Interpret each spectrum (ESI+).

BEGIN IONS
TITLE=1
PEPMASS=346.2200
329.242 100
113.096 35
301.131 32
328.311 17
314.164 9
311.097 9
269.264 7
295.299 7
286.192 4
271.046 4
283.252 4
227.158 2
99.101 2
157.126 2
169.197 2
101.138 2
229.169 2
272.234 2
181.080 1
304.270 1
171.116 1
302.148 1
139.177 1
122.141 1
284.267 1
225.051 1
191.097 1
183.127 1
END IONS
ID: Composition C17H32NO6+; not identified further. This scan alone may not settle the call. Some main peaks are unassigned, so the spectrum may be mixed. Observed at 234 s.

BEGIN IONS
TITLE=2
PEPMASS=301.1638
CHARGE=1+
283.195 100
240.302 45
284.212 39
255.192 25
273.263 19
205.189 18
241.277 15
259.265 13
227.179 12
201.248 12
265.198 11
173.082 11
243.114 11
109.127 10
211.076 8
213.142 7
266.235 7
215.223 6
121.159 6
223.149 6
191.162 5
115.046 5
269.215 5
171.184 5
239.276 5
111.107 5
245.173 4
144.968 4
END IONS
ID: Best ion formula, uncertain: C15H25O6+. This ion alone may not settle the call. Observed at 237 s.

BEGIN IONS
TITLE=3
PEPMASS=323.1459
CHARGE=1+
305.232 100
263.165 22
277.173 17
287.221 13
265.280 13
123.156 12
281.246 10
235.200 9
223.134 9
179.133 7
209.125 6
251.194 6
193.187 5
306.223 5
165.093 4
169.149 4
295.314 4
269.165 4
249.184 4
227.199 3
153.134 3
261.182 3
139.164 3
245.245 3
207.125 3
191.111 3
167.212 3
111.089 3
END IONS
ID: Composition C15H24NaO6+; not identified further. This ion alone may not settle the call. Observed at 237 s.

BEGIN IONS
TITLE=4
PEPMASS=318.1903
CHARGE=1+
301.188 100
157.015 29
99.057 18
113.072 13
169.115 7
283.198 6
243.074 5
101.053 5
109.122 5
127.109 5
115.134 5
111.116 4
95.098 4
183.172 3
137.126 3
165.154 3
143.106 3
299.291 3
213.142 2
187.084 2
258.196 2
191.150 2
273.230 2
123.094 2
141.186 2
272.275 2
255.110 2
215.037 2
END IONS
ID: Best ion formula, uncertain: C15H28NO6+. This scan alone may not settle the call. (p = 0.78). Observed at 240 s.
Assigned peaks: 111.116: C8H15+

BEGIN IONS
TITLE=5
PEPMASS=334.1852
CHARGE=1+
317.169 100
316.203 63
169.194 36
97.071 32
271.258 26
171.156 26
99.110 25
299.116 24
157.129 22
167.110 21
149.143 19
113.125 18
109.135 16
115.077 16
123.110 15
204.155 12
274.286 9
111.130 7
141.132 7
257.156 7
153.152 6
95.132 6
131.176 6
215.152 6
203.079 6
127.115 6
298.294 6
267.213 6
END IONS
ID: Composition C15H28NO7+; not identified further. This scan alone may not settle the call. Some main peaks are unassigned, so the spectrum may be mixed. Observed at 241 s.

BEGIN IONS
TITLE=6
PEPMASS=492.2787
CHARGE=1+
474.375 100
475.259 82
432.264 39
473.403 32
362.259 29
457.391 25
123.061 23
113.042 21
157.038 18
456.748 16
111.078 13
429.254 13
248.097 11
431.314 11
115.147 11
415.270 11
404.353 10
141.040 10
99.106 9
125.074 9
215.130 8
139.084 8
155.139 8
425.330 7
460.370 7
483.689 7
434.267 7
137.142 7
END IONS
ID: Composition C23H42NO10+; not identified further. This scan alone may not settle the call. Observed at 241 s.

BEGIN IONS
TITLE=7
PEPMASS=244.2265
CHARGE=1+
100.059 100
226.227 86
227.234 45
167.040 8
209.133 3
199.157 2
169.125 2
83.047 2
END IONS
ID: Composition C14H30NO2+; not identified further. This scan alone may not settle the call. Observed at 243 s.

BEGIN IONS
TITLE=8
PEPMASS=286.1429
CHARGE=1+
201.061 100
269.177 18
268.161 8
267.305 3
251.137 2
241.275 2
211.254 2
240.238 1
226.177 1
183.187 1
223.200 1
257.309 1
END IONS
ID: Best ion formula, uncertain: C17H20NO3+. This scan alone may not settle the call. Some main peaks are unassigned, so the spectrum may be mixed. Observed at 244 s.

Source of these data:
Acquired on: LTQ Velos ETD
Study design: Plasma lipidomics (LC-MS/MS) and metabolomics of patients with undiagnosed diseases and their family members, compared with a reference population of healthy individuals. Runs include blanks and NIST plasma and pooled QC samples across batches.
Method: LC-MS/MS lipidomics, positive mode
Run type: pooled QC
Dataset: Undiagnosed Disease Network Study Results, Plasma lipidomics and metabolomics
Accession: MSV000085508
